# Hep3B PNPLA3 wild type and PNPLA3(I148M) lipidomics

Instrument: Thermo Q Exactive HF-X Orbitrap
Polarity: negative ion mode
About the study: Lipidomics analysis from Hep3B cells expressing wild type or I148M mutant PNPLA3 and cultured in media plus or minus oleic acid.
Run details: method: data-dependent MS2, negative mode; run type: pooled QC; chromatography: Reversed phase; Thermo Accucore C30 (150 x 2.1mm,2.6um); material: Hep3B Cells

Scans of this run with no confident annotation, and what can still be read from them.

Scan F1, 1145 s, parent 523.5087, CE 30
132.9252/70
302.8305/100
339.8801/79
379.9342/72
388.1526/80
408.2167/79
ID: Likely inorganic or metal-containing ion.

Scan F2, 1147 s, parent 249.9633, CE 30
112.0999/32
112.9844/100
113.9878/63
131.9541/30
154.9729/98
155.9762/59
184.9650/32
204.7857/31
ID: Likely inorganic or metal-containing ion. The spectrum may be mixed.

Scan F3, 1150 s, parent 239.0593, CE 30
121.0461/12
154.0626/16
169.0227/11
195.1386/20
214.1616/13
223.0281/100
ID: Tentative formulas, best first: C8H15O6S- (score 0.11, explains 35%). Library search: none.

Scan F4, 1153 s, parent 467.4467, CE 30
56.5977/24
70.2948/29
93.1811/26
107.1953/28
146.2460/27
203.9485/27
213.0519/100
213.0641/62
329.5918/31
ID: Best ion formula, uncertain: C30H59O3-. Some main peaks are unassigned, so the spectrum may be mixed.

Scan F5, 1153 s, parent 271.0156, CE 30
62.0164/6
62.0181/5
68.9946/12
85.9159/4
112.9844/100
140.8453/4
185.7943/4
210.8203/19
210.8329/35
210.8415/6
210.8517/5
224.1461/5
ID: Likely inorganic or metal-containing ion.

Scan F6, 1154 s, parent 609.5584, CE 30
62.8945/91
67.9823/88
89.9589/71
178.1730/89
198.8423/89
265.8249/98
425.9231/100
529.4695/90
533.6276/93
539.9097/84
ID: Likely inorganic or metal-containing ion.

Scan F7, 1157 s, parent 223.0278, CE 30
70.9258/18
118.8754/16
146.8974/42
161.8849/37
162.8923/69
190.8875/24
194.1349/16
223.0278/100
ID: Likely inorganic or metal-containing ion. The spectrum may be mixed.

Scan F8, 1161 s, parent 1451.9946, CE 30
152.9949/50 (C3H6O5P-)
184.9056/2
253.2170/5 (C16H29O2-)
277.2161/2
279.2328/100 (C18H31O2-)
281.2485/59 (C18H33O2-)
302.8322/4
305.2482/3
389.2088/2
415.2248/20 (C21H36O6P-)
417.2409/6 (C21H38O6P-)
433.2357/11 (C21H38O7P-)
697.4807/5
ID: Best ion formula, uncertain: C81H145O17P2-.

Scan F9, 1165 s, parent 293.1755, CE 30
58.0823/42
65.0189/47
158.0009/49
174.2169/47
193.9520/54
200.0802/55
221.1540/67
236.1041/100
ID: Best ion formula, uncertain: C17H25O4-. Some main peaks are unassigned, so the spectrum may be mixed.

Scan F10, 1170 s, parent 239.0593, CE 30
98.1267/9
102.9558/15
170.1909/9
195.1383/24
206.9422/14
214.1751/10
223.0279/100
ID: Tentative formulas, best first: C8H15O6S- (score 0.08, explains 32%). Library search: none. The spectrum may be mixed.

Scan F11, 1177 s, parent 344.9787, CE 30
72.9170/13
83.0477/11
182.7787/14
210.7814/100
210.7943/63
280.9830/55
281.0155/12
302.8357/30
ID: Likely inorganic or metal-containing ion.

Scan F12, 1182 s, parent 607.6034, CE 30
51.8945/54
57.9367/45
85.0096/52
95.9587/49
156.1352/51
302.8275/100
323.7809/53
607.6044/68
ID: Likely inorganic or metal-containing ion.

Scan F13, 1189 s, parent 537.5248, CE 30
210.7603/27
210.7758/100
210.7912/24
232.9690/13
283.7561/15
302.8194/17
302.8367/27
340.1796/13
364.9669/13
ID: Likely inorganic or metal-containing ion.

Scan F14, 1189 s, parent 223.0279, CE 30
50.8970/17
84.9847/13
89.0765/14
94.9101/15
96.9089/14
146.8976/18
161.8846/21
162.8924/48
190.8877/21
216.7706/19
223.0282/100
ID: Likely inorganic or metal-containing ion. The spectrum may be mixed.

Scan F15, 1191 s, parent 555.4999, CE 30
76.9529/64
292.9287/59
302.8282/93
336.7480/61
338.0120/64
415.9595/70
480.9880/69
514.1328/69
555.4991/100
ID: Likely inorganic or metal-containing ion.
